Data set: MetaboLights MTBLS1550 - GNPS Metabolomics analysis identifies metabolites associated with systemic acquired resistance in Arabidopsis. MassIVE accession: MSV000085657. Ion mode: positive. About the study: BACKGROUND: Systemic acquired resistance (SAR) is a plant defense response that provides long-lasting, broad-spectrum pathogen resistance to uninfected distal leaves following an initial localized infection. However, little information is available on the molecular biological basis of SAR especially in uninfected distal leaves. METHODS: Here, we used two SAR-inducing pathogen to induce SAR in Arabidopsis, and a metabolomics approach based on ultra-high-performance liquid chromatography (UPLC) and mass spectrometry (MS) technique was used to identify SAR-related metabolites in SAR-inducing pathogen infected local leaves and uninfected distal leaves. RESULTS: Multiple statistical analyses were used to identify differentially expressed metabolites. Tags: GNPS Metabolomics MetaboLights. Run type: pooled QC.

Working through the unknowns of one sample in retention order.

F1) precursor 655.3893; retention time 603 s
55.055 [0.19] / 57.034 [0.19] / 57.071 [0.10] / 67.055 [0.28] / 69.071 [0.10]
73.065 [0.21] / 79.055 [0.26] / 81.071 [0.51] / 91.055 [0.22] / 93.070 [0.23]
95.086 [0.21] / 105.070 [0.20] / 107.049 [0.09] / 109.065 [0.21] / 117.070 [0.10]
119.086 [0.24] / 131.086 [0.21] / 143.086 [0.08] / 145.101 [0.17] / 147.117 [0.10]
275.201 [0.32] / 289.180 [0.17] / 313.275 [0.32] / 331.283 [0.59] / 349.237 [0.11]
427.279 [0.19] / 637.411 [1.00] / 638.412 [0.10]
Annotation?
Ion formula probably C31H59O14+. Another ion of the same compound would help confirm this. Confidence 0.88.
Annotated peaks: 55.055 C4H7+; 57.034 C3H5O+; 57.071 C4H9+; 67.055 C5H7+; 69.071 C5H9+; 73.065 C4H9O+; 79.055 C6H7+; 81.071 C6H9+; 91.055 C7H7+; 93.070 C7H9+; 95.086 C7H11+; 105.070 C8H9+; 107.049 C7H7O+; 109.065 C7H9O+; 117.070 C9H9+; 119.086 C9H11+; 131.086 C10H11+; 143.086 C11H11+; 145.101 C11H13+; 147.117 C11H15+; 275.201 C18H27O2+; 289.180 C18H25O3+; 313.275 C19H37O3+; 349.237 C21H33O4+

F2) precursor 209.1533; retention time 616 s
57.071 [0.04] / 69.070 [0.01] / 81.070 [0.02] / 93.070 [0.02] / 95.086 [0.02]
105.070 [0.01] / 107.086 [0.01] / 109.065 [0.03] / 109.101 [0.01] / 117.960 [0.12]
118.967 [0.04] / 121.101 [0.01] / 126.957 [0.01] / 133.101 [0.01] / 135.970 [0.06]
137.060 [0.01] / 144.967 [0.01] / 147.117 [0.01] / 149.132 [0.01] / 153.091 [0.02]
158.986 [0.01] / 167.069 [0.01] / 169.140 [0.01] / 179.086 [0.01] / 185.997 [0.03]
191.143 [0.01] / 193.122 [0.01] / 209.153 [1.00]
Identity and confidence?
Ion C13H21O2+, likely [M+H]+ of C13H20O2; structure open.

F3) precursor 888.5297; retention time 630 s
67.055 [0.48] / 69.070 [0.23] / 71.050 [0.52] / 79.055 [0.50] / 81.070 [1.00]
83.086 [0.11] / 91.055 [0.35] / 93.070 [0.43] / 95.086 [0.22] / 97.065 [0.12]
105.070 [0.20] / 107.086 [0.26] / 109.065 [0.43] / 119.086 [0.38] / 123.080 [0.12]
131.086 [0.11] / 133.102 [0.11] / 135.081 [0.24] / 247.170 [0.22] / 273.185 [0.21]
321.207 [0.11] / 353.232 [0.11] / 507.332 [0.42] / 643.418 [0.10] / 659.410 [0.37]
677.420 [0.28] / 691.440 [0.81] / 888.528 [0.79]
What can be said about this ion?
Ion formula probably C45H78NO16+. Confidence 0.90.
Annotated peaks: 67.055 C5H7+; 69.070 C5H9+; 71.050 C4H7O+; 79.055 C6H7+; 81.070 C6H9+; 83.086 C6H11+; 91.055 C7H7+; 93.070 C7H9+; 95.086 C7H11+; 97.065 C6H9O+; 105.070 C8H9+; 107.086 C8H11+; 109.065 C7H9O+; 119.086 C9H11+; 123.080 C8H11O+; 131.086 C10H11+; 133.102 C10H13+; 135.081 C9H11O+; 247.170 C16H23O2+; 273.185 C18H25O2+; 321.207 C19H29O4+; 353.232 C20H33O5+; 507.332 C29H47O7+; 888.528 C45H78NO16+ precursor

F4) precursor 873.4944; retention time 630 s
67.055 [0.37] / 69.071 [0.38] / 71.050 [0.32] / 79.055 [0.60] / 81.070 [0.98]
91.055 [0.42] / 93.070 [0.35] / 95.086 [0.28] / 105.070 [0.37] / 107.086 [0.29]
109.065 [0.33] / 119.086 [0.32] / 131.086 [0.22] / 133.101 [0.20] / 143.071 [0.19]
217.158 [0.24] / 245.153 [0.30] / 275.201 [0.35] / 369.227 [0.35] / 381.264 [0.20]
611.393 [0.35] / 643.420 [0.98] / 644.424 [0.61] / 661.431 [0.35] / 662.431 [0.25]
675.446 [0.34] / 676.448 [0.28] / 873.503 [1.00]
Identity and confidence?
Ion formula probably C46H74NaO14+. Another ion of the same compound would help confirm this. Confidence 0.66.
Annotated peaks: 67.055 C5H7+; 69.071 C5H9+; 71.050 C4H7O+; 79.055 C6H7+; 81.070 C6H9+; 91.055 C7H7+; 93.070 C7H9+; 95.086 C7H11+; 105.070 C8H9+; 107.086 C8H11+; 109.065 C7H9O+; 119.086 C9H11+; 131.086 C10H11+; 133.101 C10H13+; 143.071 C7H11O3+; 217.158 C15H21O+; 245.153 C16H21O2+; 275.201 C18H27O2+; 381.264 C22H37O5+; 873.503 C46H74NaO14+ precursor

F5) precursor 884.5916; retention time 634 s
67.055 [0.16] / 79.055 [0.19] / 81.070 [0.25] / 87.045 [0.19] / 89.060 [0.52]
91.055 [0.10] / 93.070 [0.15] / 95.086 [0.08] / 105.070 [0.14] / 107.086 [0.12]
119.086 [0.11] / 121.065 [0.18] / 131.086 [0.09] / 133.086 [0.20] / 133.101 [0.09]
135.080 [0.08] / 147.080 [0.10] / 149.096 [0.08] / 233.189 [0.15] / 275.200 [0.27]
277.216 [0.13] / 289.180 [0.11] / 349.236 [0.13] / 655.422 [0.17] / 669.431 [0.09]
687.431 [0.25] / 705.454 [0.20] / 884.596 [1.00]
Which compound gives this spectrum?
Fragments with one fitting formula: 149.096 C10H13O+, 135.080 C9H11O+, 133.101 C10H13+, 133.086 C6H13O3+, 131.086 C10H11+, 121.065 C8H9O+, 119.086 C9H11+, 107.086 C8H11+, 105.070 C8H9+, 95.086 C7H11+, 93.070 C7H9+, 91.055 C7H7+, 89.060 C4H9O2+, 87.045 C4H7O2+, 81.070 C6H9+, 79.055 C6H7+. Often a marker: 133.086 (polyethylene glycol unit), 91.055 (benzyl or tropylium), 89.060 (polyethylene glycol unit); isomers are possible. No formula scored well. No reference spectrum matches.

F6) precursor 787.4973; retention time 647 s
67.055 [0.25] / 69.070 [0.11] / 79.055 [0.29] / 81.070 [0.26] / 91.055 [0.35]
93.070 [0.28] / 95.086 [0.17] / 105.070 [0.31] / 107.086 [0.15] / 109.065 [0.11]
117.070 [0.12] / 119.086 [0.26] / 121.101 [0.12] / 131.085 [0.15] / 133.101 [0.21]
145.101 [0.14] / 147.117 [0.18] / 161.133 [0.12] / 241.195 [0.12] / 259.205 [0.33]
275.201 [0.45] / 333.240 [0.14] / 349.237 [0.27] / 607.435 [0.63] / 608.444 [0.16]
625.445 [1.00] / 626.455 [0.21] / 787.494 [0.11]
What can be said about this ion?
Losses from the precursor: C6H10O5 to 625.445, C6H12O6 to 607.435. Fragments with one fitting formula: 161.133 C12H17+, 147.117 C11H15+, 145.101 C11H13+, 133.101 C10H13+, 131.085 C10H11+, 121.101 C9H13+, 119.086 C9H11+, 117.070 C9H9+, 109.065 C7H9O+, 107.086 C8H11+, 105.070 C8H9+, 95.086 C7H11+, 93.070 C7H9+, 91.055 C7H7+, 81.070 C6H9+, 79.055 C6H7+, 69.070 C5H9+. Often a marker: 91.055 (benzyl or tropylium); isomers are possible. No formula scored well. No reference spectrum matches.

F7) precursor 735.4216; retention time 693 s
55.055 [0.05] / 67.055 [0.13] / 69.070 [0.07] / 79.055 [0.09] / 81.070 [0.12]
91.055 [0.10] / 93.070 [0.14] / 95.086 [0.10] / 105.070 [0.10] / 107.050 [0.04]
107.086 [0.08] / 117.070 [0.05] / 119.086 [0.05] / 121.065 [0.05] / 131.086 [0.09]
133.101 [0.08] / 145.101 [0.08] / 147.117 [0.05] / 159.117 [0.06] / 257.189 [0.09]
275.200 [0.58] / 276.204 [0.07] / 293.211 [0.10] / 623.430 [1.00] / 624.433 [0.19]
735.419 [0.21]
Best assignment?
Fragments with one fitting formula: 159.117 C12H15+, 145.101 C11H13+, 133.101 C10H13+, 131.086 C10H11+, 121.065 C8H9O+, 119.086 C9H11+, 107.086 C8H11+, 105.070 C8H9+, 95.086 C7H11+, 93.070 C7H9+, 91.055 C7H7+, 81.070 C6H9+, 79.055 C6H7+, 69.070 C5H9+. No formula scored well. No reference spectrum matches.

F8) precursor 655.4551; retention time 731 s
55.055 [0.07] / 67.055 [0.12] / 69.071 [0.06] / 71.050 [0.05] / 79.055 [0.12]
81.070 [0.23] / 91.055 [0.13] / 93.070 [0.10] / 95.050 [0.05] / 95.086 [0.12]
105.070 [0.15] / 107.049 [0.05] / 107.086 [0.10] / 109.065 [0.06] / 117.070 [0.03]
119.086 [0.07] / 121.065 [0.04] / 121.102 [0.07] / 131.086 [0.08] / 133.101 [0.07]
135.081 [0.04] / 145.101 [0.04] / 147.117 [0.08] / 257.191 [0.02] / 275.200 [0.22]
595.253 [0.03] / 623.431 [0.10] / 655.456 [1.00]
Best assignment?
Ion formula probably C40H63O7+. Another ion of the same compound would help confirm this. Confidence 0.67.
Annotated peaks: 55.055 C4H7+; 67.055 C5H7+; 69.071 C5H9+; 71.050 C4H7O+; 79.055 C6H7+; 81.070 C6H9+; 91.055 C7H7+; 93.070 C7H9+; 95.050 C6H7O+; 95.086 C7H11+; 105.070 C8H9+; 107.049 C7H7O+; 107.086 C8H11+; 109.065 C7H9O+; 117.070 C9H9+; 119.086 C9H11+; 121.065 C8H9O+; 121.102 C9H13+; 131.086 C10H11+; 133.101 C10H13+; 135.081 C9H11O+; 145.101 C11H13+; 147.117 C11H15+; 623.431 C39H59O6+ loss of CH4O; 655.456 C40H63O7+ precursor

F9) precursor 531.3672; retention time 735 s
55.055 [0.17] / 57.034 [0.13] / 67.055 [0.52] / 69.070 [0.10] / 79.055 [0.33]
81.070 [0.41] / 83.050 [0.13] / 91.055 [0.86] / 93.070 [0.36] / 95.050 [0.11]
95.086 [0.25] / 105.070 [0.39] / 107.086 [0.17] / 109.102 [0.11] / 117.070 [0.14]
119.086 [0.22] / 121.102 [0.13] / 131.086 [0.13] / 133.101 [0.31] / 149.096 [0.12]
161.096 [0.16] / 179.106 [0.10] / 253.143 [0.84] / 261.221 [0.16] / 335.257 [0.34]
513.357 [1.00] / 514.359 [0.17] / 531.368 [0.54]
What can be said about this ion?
Ion C32H51O6+, likely [M+H]+ of C32H50O6; structure open. Confidence 0.73.
Annotated peaks: 55.055 C4H7+; 57.034 C3H5O+; 67.055 C5H7+; 69.070 C5H9+; 79.055 C6H7+; 81.070 C6H9+; 83.050 C5H7O+; 91.055 C7H7+; 93.070 C7H9+; 95.050 C6H7O+; 95.086 C7H11+; 105.070 C8H9+; 107.086 C8H11+; 109.102 C8H13+; 117.070 C9H9+; 119.086 C9H11+; 121.102 C9H13+; 131.086 C10H11+; 133.101 C10H13+; 149.096 C10H13O+; 161.096 C11H13O+; 179.106 C11H15O2+; 253.143 C14H21O4+; 261.221 C18H29O+; 513.357 C32H49O5+ loss of H2O; 531.368 C32H51O6+ precursor

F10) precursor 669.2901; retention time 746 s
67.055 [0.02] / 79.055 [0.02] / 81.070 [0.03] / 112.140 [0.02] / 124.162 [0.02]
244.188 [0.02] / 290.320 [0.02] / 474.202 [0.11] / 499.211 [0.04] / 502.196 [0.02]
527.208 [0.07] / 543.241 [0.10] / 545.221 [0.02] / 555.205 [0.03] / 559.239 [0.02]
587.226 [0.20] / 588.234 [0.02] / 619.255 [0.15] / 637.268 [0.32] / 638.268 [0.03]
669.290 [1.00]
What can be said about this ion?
Ion formula probably C37H41N4O8+. Confidence 0.64.
Annotated peaks: 67.055 C5H7+; 79.055 C6H7+; 81.070 C6H9+; 474.202 C27H28N3O5+; 527.208 C32H31O7+; 543.241 C34H31N4O3+; 555.205 C34H27N4O4+; 587.226 C32H33N3O8+•; 588.234 C32H34N3O8+ loss of C5H7N; 619.255 C36H35N4O6+ loss of CH6O2; 637.268 C36H37N4O7+ loss of CH4O; 669.290 C37H41N4O8+ precursor

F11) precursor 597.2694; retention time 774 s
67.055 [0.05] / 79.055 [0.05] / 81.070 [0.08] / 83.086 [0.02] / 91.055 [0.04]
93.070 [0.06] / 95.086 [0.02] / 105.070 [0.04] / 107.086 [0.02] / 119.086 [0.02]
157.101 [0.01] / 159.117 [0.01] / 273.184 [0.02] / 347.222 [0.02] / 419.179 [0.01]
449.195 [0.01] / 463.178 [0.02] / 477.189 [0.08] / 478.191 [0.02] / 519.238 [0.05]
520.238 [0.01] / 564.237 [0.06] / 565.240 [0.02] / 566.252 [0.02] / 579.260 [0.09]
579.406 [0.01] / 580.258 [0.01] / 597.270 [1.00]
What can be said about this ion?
Losses from the precursor: H2O to 579.260. Fragments with one fitting formula: 159.117 C12H15+, 157.101 C12H13+, 119.086 C9H11+, 107.086 C8H11+, 105.070 C8H9+, 95.086 C7H11+, 93.070 C7H9+, 91.055 C7H7+, 83.086 C6H11+, 81.070 C6H9+, 79.055 C6H7+, 67.055 C5H7+. Often a marker: 91.055 (benzyl or tropylium); isomers are possible. Formula candidates: C34H37N4O6+, score 0.37. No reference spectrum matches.

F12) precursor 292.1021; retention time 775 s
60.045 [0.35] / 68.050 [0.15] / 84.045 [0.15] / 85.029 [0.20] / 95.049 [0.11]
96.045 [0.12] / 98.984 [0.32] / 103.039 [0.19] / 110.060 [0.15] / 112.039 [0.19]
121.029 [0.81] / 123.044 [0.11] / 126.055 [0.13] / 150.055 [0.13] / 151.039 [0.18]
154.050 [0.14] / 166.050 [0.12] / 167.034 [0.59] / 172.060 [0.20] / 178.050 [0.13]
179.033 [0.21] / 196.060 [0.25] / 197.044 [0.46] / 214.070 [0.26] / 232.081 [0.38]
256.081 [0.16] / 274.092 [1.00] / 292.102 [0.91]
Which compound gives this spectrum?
The ion is C11H18NO8+. Class: Organooxygen compounds. Confidence 1.00.
Annotated peaks: 60.045 C2H6NO+; 68.050 C4H6N+; 84.045 C4H6NO+; 85.029 C4H5O2+; 95.049 C6H7O+; 96.045 C5H6NO+; 103.039 C4H7O3+; 110.060 C6H8NO+; 112.039 C5H6NO2+; 121.029 C7H5O2+; 123.044 C7H7O2+; 126.055 C6H8NO2+; 150.055 C8H8NO2+; 151.039 C8H7O3+; 154.050 C7H8NO3+; 166.050 C8H8NO3+; 167.034 C8H7O4+; 172.060 C7H10NO4+; 178.050 C9H8NO3+; 179.033 C9H7O4+; 196.060 C9H10NO4+ loss of C2H8O4; 197.044 C9H9O5+ loss of C2H9NO3; 232.081 C9H14NO6+ loss of C2H4O2; 256.081 C11H14NO6+ loss of 2 H2O; 292.102 C11H18NO8+ precursor

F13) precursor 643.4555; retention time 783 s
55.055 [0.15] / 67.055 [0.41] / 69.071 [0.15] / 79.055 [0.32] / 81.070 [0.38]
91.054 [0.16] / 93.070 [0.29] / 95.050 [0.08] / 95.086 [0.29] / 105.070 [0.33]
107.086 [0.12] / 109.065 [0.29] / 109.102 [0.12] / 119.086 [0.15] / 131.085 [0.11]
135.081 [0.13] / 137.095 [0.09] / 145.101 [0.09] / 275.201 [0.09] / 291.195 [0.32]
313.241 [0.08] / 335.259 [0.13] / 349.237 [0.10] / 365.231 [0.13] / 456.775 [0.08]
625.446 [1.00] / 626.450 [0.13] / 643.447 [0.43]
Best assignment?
Ion formula probably C39H63O7+. Confidence 0.76.
Annotated peaks: 55.055 C4H7+; 67.055 C5H7+; 69.071 C5H9+; 79.055 C6H7+; 81.070 C6H9+; 91.054 C7H7+; 93.070 C7H9+; 95.050 C6H7O+; 95.086 C7H11+; 105.070 C8H9+; 107.086 C8H11+; 109.065 C7H9O+; 109.102 C8H13+; 119.086 C9H11+; 131.085 C10H11+; 135.081 C9H11O+; 137.095 C9H13O+; 145.101 C11H13+; 275.201 C18H27O2+; 291.195 C18H27O3+; 335.259 C21H35O3+; 349.237 C21H33O4+; 625.446 C39H61O6+ loss of H2O

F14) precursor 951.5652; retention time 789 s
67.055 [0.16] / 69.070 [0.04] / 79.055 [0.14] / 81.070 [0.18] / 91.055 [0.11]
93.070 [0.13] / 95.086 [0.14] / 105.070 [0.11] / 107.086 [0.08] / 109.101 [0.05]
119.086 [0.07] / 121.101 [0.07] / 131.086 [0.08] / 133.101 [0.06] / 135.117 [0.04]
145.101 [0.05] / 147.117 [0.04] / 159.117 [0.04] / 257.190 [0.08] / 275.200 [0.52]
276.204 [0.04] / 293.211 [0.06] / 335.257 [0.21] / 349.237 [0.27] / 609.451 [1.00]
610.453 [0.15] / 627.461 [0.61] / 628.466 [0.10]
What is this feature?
Losses from the precursor: C12H20O10 to 627.461. Fragments with one fitting formula: 145.101 C11H13+, 133.101 C10H13+, 131.086 C10H11+, 121.101 C9H13+, 119.086 C9H11+, 109.101 C8H13+, 107.086 C8H11+, 105.070 C8H9+, 95.086 C7H11+, 93.070 C7H9+, 91.055 C7H7+, 81.070 C6H9+, 79.055 C6H7+, 67.055 C5H7+. No formula scored well. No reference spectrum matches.

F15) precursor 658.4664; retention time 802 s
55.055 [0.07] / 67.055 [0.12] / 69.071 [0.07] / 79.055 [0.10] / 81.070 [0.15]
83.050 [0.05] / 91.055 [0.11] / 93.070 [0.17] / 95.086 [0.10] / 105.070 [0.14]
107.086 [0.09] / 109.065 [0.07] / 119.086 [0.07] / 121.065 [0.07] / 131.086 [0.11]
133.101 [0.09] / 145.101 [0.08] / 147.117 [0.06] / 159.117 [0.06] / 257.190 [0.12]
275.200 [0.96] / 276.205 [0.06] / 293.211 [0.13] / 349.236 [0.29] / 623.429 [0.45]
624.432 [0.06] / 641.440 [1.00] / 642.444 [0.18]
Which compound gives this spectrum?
Ion C39H64NO7+, likely [M+NH4]+ of C39H60O7; structure open.

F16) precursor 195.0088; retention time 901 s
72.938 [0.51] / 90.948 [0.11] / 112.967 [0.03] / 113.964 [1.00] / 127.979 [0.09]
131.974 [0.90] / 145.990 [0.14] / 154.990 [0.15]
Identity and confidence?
Reads as inorganic or metal-containing ion. Confidence 0.80.

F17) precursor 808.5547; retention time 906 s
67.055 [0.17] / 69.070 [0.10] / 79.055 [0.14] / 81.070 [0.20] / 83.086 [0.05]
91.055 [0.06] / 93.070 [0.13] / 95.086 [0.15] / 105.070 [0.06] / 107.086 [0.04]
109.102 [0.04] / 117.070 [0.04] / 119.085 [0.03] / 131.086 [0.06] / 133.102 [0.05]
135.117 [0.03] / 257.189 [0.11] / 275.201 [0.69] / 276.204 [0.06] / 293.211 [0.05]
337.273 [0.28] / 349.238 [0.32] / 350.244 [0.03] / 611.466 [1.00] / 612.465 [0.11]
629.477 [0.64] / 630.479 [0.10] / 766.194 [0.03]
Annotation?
Fragments with one fitting formula: 131.086 C10H11+, 105.070 C8H9+, 95.086 C7H11+, 93.070 C7H9+, 91.055 C7H7+, 81.070 C6H9+, 79.055 C6H7+, 69.070 C5H9+, 67.055 C5H7+. No formula scored well. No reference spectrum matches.

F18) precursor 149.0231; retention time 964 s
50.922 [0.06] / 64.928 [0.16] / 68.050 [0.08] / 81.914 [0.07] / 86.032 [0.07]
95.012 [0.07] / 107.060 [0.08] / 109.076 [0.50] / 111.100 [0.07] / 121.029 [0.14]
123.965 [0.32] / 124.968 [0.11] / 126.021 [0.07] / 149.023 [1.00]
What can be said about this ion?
Ion formula probably C8H5O3+.

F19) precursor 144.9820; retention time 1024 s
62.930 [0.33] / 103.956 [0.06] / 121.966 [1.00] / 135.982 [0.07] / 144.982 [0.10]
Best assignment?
Reads as inorganic or metal-containing ion. Confidence 0.80.

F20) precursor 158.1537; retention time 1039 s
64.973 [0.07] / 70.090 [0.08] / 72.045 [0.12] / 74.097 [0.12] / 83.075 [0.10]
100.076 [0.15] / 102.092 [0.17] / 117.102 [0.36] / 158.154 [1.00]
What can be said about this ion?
Ion C9H20NO+, likely [M+H]+ of C9H19NO; structure open.

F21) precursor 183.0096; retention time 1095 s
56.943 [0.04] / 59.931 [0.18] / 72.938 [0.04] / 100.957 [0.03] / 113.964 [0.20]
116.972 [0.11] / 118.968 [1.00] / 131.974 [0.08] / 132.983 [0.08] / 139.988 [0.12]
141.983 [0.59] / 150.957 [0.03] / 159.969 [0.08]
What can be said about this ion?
Reads as inorganic or metal-containing ion. Confidence 0.80.
